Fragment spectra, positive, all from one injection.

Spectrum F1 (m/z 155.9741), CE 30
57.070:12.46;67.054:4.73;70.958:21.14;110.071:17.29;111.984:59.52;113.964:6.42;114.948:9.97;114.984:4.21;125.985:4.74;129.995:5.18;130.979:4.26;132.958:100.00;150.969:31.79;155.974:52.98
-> Reads as inorganic or metal-containing ion. Confidence 0.80. tR 177 s.

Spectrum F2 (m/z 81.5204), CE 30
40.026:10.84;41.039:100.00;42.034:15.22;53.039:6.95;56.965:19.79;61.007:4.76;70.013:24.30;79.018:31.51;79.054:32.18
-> Unknown. The spectrum may be mixed. tR 181 s.

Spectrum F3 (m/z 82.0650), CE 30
41.039:100.00 "C3H5+ loss of C2H3N";42.034:15.27 "C2H4N+ loss of C3H4";55.054:38.75 "C4H7+ loss of HCN";56.965:15.17;70.013:17.71;79.018:22.74;79.054:11.78;82.065:29.39 "C5H8N+ (precursor)"
-> Ion formula probably C5H8N+. The call may need more than this one scan. Confidence 0.82. The spectrum may be mixed. tR 179 s.

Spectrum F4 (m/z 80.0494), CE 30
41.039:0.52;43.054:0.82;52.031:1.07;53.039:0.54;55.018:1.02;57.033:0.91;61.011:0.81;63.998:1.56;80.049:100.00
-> Ion formula probably C5H6N+. tR 184 s.

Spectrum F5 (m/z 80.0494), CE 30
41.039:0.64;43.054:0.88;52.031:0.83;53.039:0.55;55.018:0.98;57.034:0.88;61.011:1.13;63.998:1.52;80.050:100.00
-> Ion formula probably C5H6N+. tR 178 s.

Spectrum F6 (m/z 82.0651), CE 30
40.026:4.18;41.039:100.00 "C3H5+ loss of C2H3N";42.034:13.39 "C2H4N+ loss of C3H4";55.054:33.67 "C4H7+ loss of HCN";56.965:13.01;70.013:14.15;79.018:17.54;79.054:8.93;82.065:27.47 "C5H8N+ (precursor)"
-> Ion formula probably C5H8N+. The call may need more than this one scan. Confidence 0.76. The spectrum may be mixed. tR 185 s.

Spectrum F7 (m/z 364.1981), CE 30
136.062:100.00 "C5H6N5+";137.046:5.81 "C5H5N4O+";211.133:5.12 "C12H19O3+";346.188:13.81 "C17H24N5O3+ loss of H2O";364.198:83.54 "C17H26N5O4+ (precursor)"
-> Ion formula probably C17H26N5O4+. Confidence 0.66. tR 183 s.

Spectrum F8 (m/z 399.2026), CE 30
70.065:73.49 "C4H8N+";71.069:17.08;116.071:30.44 "C5H10NO2+";130.065:46.90 "C9H8N+";131.069:34.47;159.092:52.34 "C10H11N2+";160.095:43.53;170.060:29.71 "C11H8NO+";171.064:30.00 "C6H9N3O3+•";213.124:100.00 "C10H17N2O3+";214.127:99.02;215.129:25.63;240.121:24.62 "C10H16N4O3+•";256.145:16.65 "C15H18N3O+";257.148:35.25;285.143:40.60;383.180:42.07;384.182:20.23
-> [M+H]+ of C21H26N4O4; probably NC(Cc1c[nH]c2ccccc12)C(=O)N1CCCC1C(=O)N1CCCC1C(=O)O or a near isomer. Class: Polypeptides. Confidence 0.76. tR 177 s.
Chance of each structure for C21H26N4O4 [M+H]+: NC(Cc1c[nH]c2ccccc12)C(=O)N1CCCC1C(=O)N1CCCC1C(=O)O, p=76%; other, p=24%

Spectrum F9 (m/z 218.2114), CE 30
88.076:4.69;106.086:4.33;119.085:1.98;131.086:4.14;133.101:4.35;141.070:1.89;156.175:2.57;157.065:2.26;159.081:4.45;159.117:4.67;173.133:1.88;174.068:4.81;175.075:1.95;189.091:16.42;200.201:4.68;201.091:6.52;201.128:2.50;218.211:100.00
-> Composition C12H28NO2+; not identified further. A better scan would help confirm this. tR 187 s.

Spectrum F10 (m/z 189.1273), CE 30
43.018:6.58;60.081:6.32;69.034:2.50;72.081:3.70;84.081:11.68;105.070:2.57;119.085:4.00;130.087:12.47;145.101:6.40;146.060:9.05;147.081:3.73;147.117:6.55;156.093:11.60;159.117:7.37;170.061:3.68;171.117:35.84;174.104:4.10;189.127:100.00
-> Mass differences fit H2O to 171.117, CH2O to 159.117, C2H2O to 147.117, C3H6 to 147.081. Low-mass fragments fit 171.117 C13H15+, 159.117 C12H15+, 147.117 C11H15+, 145.101 C11H13+, 119.085 C9H11+, 105.070 C8H9+, 69.034 C4H5O+, 43.018 C2H3O+. tR 183 s.

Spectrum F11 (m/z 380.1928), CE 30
124.076:15.95 "C7H10NO+";152.057:100.00 "C5H6N5O+";223.133:4.22 "C13H19O3+";252.157:4.33;256.082:18.71;257.085:6.75;362.183:47.68 "C17H24N5O4+ loss of H2O";363.185:5.88;380.194:45.31 "C17H26N5O5+ (precursor)"
-> Ion formula probably C17H26N5O5+. Confidence 0.79. tR 178 s.

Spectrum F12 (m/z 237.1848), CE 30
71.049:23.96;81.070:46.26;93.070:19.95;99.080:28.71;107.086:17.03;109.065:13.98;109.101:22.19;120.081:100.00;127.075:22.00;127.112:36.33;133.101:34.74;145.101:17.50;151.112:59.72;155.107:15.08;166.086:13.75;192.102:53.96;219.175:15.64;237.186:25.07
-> Mass differences fit H2O to 219.175. Low-mass fragments fit 155.107 C9H15O2+, 151.112 C10H15O+, 133.101 C10H13+, 127.112 C8H15O+, 127.075 C7H11O2+, 109.101 C8H13+, 109.065 C7H9O+, 107.086 C8H11+, 99.080 C6H11O+, 93.070 C7H9+, 81.070 C6H9+, 71.049 C4H7O+. tR 182 s.

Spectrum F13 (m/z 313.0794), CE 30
177.056:4.03 "C10H9O3+";181.074:16.98 "C10H10N2Na+";227.078:7.98 "C11H12N2NaO2+ loss of C3H2O3";269.090:100.00 "C13H14N2NaO3+ loss of CO2";270.093:6.70;313.079:61.91 "C14H14N2NaO5+ (precursor)"
-> Tentatively Malonyltryptophan, O=C(O)CC(=O)NC(Cc1c[nH]c2ccccc12)C(=O)O (C14H14N2O5, [M+Na]+). Class: Carboxylic acids and derivatives. Confidence 0.61. tR 180 s.
Chance of each structure for C14H14N2O5 [M+Na]+: Malonyltryptophan, O=C(O)CC(=O)NC(Cc1c[nH]c2ccccc12)C(=O)O, p=61%; other, p=39%

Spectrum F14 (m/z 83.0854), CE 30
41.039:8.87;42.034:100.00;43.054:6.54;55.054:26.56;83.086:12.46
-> Composition C6H11+; not identified further. Some main peaks are unassigned, so the spectrum may be mixed. tR 184 s.

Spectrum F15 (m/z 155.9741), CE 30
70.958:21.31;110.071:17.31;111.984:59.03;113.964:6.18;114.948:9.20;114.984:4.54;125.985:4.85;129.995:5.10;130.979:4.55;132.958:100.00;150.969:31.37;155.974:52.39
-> Reads as inorganic or metal-containing ion. Confidence 0.80. tR 184 s.

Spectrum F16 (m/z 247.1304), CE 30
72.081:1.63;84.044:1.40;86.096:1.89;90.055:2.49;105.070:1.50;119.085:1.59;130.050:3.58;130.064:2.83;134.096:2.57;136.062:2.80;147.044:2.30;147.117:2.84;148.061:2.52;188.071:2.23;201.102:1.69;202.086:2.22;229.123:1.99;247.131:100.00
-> Low-mass fragments fit 148.061 C5H10NO4+, 147.117 C11H15+, 136.062 C5H6N5+, 130.050 C5H8NO3+, 119.085 C9H11+, 105.070 C8H9+, 90.055 C3H8NO2+, 86.096 C5H12N+, 84.044 C4H6NO+, 72.081 C4H10N+. Often a marker: 136.062 (protonated adenine), 86.096 (leucine or isoleucine immonium), 84.044 (glutamate or glutamine fragment); isomers are possible. tR 184 s.

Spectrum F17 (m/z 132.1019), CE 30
86.096:100.00 "C5H12N+ loss of CH2O2";105.070:8.60;132.102:12.67 "C6H14NO2+ (precursor)"
-> Tentatively Leucine, CC(C)CC(N)C(=O)O or a related isomer (C6H13NO2, [M+H]+). Class: Carboxylic acids and derivatives. Confidence 0.61. tR 181 s.
Chance of each structure for C6H13NO2 [M+H]+: Leucine, CC(C)CC(N)C(=O)O, p=61%; Isoleucine, CCC(C)C(N)C(=O)O, p=5%; other, p=34%

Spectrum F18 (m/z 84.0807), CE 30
41.039:4.15 "C3H5+ loss of C2H5N";42.034:100.00 "C2H4N+ loss of C3H6";43.054:7.32 "C3H7+ loss of C2H3N";55.054:5.46 "C4H7+ loss of CH3N";84.081:8.85 "C5H10N+ (precursor)"
-> Likely formula C5H9N ([M+H]+, ion C5H10N+). Class: Organonitrogen compounds. Confidence 0.89. tR 178 s.
Chance of each structure for C5H9N [M+H]+: Isovaleronitrile, CC(C)CC#N, p=32%; other, p=68%

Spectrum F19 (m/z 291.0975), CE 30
130.065:57.91 "C9H8N+";146.060:7.18 "C9H8NO+";159.092:44.17 "C10H11N2+";170.060:14.09 "C11H8NO+";184.076:13.04 "C12H10NO+";185.071:21.92 "C11H9N2O+";187.087:4.86 "C11H11N2O+";188.071:55.37 "C11H10NO2+";200.071:6.24 "C12H10NO2+ loss of C2H5NO3";201.102:18.40 "C12H13N2O+ loss of C2H2O4";227.082:54.05 "C13H11N2O2+ loss of CH2O2 + H2O";231.077:4.79 "C12H11N2O3+ loss of C2H4O2";245.092:100.00 "C13H13N2O3+ loss of CH2O2";246.095:5.35;273.088:11.34 "C14H13N2O4+ loss of H2O";291.097:5.13 "C14H15N2O5+ (precursor)"
-> Tentatively Malonyltryptophan, O=C(O)CC(=O)NC(Cc1c[nH]c2ccccc12)C(=O)O (C14H14N2O5, [M+H]+). Class: Carboxylic acids and derivatives. Confidence 0.68. tR 181 s.
Chance of each structure for C14H14N2O5 [M+H]+: Malonyltryptophan, O=C(O)CC(=O)NC(Cc1c[nH]c2ccccc12)C(=O)O, p=68%; other, p=32%

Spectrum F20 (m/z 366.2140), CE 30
110.071:4.43 "C5H8N3+";124.076:6.30 "C7H10NO+";136.062:100.00 "C5H6N5+";137.046:17.52 "C5H5N4O+";137.065:5.90;322.238:11.56;334.188:15.70 "C16H24N5O3+ loss of CH4O";366.214:53.66 "C17H28N5O4+ (precursor)"
-> Ion formula probably C17H28N5O4+. A better scan would help confirm this. Confidence 0.71. tR 187 s.

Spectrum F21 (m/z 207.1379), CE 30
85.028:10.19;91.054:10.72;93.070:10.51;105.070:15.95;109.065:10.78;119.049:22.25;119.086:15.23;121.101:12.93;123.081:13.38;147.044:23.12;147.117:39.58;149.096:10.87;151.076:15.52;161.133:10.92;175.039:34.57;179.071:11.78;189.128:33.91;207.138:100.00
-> Mass differences fit H2O to 189.128, CH2O2 to 161.133, C4H8 to 151.076, C2H4O2 to 147.117. Low-mass fragments fit 161.133 C12H17+, 151.076 C9H11O2+, 149.096 C10H13O+, 147.117 C11H15+, 123.081 C8H11O+, 121.101 C9H13+, 119.086 C9H11+, 109.065 C7H9O+, 105.070 C8H9+, 93.070 C7H9+, 91.054 C7H7+, 85.028 C4H5O2+. Often a marker: 91.054 (benzyl or tropylium); isomers are possible. tR 183 s.

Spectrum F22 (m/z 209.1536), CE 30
81.070:16.89 "C6H9+";83.049:34.79 "C5H7O+";95.086:18.31 "C7H11+";97.065:17.33 "C6H9O+";106.041:18.27 "C7H6O+•";107.086:28.91 "C8H11+";121.065:31.57 "C8H9O+ loss of C5H12O";121.101:23.55 "C9H13+ loss of C4H8O2";149.060:53.12;149.096:51.90 "C10H13O+ loss of C3H8O";149.132:20.62 "C11H17+ loss of C2H4O2";151.112:47.07 "C10H15O+ loss of C3H6O";153.091:23.38 "C9H13O2+ loss of C4H8";167.143:37.11 "C11H19O+ loss of C2H2O";177.055:36.62;181.086:16.87;191.143:39.94 "C13H19O+ loss of H2O";209.154:100.00 "C13H21O2+ (precursor)"
-> Likely formula C13H20O2 ([M+H]+, ion C13H21O2+). Confidence 0.86. tR 185 s.
Chance of each structure for C13H20O2 [M+H]+: CC(=O)C=CC12OC1(C)CCCC2(C)C, p=15%; CC1CC=C2C(C)(C)CC(=O)CC2(C)O1, p=4%; other, p=81%

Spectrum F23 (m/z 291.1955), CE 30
57.034:11.26 "C3H5O+";81.070:13.83 "C6H9+";107.085:9.44 "C8H11+";109.065:21.03 "C7H9O+";130.065:34.64;131.086:10.42 "C10H11+";135.080:33.86 "C9H11O+";145.101:11.76 "C11H13+";149.096:12.40 "C10H13O+";159.093:25.10;161.096:9.48 "C11H13O+";185.071:11.86;188.071:31.69;217.159:20.09 "C15H21O+ loss of C3H6O2";227.082:34.06;245.092:56.59;273.185:35.67 "C18H25O2+ loss of H2O";291.195:100.00 "C18H27O3+ (precursor)"
-> Composition C18H27O3+; not identified further. A better scan would help confirm this. Confidence 0.98. The spectrum may be mixed. tR 187 s.

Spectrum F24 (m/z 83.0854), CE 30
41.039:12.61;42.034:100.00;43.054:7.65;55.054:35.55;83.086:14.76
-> Composition C6H11+; not identified further. Some main peaks are unassigned, so the spectrum may be mixed. tR 178 s.

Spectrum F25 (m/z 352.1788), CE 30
81.070:20.47 "C6H9+";88.039:64.65 "C3H6NO2+";95.086:16.46 "C7H11+";120.011:30.10 "C3H6NO2S+";120.995:33.40 "C3H5O3S+";122.027:14.16 "C3H8NO2S+";130.065:17.91 "C9H8N+";136.062:62.99;138.022:96.04 "C3H8NO3S+";144.081:22.34 "C10H10N+";159.092:55.08;177.128:15.83 "C12H17O+";193.105:16.48 "C12H17S+";195.138:31.23 "C12H19O2+";211.114:25.44;229.126:100.00 "C12H21O2S+";334.172:30.96;335.137:33.03
-> Likely formula C15H29NO6S ([M+H]+, ion C15H30NO6S+). Class: Carboxylic acids and derivatives. A better scan would help confirm this. Confidence 0.88. tR 179 s.

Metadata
Organism: Medicago sativa (alfalfa silage)
MS platform: Thermo Orbitrap Exploris 120
Study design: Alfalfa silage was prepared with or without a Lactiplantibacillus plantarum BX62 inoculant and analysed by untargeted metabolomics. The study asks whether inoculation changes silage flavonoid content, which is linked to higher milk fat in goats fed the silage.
Sample metadata: method: positive mode; treatment: Lactiplantibacillus plantarum BX62 inoculation; material: alfalfa silage; sample source: BX62 Silage; factor: BX62 inoculation
Title: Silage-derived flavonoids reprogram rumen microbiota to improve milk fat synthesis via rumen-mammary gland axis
